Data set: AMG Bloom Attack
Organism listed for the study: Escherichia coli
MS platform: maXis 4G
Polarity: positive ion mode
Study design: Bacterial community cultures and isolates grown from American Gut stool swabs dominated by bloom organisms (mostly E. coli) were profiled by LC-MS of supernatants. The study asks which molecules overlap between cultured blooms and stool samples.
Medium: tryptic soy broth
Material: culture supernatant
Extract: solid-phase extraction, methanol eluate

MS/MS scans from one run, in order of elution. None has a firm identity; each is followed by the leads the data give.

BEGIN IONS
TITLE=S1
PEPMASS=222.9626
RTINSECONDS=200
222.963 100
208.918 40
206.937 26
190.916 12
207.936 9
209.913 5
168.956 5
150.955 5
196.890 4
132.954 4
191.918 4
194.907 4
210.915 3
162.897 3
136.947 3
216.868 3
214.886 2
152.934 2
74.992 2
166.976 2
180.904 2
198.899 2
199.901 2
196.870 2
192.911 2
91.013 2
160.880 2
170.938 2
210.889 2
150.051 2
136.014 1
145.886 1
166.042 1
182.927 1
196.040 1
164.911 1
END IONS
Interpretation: Reads as inorganic or metal-containing ion.

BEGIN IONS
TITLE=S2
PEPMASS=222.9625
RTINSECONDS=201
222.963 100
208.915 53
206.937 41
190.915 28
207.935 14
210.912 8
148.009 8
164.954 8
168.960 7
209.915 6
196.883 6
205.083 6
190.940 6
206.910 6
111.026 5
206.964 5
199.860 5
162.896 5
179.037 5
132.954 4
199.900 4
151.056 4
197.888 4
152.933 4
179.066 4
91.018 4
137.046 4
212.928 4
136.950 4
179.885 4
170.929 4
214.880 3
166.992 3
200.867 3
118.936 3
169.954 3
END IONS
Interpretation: Reads as inorganic or metal-containing ion. A better scan would help confirm this.

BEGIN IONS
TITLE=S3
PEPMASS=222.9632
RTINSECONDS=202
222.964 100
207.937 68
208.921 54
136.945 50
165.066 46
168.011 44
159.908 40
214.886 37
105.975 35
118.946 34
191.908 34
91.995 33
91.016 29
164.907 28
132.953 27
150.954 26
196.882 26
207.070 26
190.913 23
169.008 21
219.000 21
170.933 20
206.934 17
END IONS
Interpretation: Reads as inorganic or metal-containing ion. A better scan would help confirm this.

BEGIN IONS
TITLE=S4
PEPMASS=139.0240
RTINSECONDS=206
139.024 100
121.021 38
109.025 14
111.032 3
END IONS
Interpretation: Ion formula probably C4H3N4O2+. A better scan would help confirm this.

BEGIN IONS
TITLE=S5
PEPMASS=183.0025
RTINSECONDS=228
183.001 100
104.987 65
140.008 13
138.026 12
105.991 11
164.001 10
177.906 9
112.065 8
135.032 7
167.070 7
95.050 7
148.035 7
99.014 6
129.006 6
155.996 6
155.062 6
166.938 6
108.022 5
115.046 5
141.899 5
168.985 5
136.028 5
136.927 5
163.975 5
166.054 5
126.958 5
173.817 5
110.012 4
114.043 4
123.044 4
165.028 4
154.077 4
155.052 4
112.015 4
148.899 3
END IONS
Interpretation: Reads as inorganic or metal-containing ion. A better scan would help confirm this.

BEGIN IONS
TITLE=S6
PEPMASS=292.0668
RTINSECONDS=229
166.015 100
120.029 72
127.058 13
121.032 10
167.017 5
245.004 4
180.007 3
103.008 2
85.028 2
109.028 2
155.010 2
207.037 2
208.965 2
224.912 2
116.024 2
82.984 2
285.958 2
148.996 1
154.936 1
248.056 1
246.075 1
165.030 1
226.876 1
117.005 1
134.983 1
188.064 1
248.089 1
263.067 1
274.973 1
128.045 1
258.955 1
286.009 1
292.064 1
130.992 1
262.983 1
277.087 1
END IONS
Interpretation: Tentative formulas, best first: C11H18NO4S2+ (score 0.18, explains 80%).

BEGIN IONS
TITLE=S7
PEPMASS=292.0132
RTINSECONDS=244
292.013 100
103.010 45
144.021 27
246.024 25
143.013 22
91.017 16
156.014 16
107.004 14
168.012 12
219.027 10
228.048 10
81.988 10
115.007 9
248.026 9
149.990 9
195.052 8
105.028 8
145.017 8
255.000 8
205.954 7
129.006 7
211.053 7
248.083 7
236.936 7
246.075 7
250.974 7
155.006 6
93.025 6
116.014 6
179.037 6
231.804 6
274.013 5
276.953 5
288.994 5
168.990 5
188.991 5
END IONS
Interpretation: No confident match or formula.

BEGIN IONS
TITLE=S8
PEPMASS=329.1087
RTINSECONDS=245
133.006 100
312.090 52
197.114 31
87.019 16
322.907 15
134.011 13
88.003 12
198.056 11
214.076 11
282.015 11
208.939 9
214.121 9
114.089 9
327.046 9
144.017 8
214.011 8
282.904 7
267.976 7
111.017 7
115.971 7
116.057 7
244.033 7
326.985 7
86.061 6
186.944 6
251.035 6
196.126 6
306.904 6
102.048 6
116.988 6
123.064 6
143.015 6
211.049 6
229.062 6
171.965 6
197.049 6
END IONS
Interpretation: Fragments with one fitting formula: 111.017 C4H3N2O2+, 86.061 C4H8NO+.
